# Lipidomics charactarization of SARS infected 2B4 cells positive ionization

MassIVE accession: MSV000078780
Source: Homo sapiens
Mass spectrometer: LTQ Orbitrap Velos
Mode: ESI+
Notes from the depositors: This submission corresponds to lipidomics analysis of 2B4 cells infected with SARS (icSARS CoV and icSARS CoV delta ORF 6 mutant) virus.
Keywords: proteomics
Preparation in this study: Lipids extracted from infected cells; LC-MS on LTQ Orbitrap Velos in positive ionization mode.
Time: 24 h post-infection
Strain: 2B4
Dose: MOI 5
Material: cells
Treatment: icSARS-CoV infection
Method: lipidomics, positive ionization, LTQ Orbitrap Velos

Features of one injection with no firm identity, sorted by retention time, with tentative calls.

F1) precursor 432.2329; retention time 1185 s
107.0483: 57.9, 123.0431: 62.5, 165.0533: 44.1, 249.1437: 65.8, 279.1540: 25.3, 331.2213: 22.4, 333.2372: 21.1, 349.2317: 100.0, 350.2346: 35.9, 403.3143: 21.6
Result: Small ions: 123.0431 C7H7O2+, 107.0483 C7H7O+. No formula scored well. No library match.

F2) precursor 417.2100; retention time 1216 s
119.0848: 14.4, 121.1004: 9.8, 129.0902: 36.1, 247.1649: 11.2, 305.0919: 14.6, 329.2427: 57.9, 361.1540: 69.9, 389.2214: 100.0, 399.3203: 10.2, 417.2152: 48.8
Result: Small ions: 129.0902 C7H13O2+, 121.1004 C9H13+, 119.0848 C9H11+. No formula scored well. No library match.

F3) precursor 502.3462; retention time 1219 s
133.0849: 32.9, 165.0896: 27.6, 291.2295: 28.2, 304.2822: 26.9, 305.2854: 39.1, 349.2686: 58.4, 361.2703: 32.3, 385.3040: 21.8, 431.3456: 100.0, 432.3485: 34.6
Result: Small ions: 133.0849 C6H13O3+. Commonly read as 133.0849 (polyethylene glycol unit), though other structures fit. No formula scored well. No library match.

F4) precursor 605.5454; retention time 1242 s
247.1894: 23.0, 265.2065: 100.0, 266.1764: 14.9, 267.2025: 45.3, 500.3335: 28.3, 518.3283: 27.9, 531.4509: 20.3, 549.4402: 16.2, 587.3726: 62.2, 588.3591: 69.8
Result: Tentative composition C39H73O4+.

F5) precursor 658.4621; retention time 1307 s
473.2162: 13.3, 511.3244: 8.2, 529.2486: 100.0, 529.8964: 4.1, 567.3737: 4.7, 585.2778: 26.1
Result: The ion is C39H64NO7+. A better scan would help confirm this. Some main peaks are unassigned, so the spectrum may be mixed.

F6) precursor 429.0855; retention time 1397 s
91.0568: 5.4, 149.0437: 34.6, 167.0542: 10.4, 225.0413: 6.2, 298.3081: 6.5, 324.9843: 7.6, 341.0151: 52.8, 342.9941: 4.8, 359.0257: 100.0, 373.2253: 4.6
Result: Reads as siloxane background ion.

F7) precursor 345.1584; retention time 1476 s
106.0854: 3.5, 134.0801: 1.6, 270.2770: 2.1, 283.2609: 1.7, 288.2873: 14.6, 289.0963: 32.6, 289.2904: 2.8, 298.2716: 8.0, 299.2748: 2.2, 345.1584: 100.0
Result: Neutral losses: C4H8 to 289.0963. Small ions: 134.0801 C5H12NO3+, 106.0854 C4H12NO2+. No formula scored well. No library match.

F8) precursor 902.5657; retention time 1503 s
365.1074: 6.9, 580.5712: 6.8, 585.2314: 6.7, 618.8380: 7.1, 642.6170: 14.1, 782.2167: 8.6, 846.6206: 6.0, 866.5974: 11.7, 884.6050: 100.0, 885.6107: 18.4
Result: Tentative composition C47H85NO13P+. This ion alone may not settle the call. Some main peaks are unassigned, so the spectrum may be mixed.
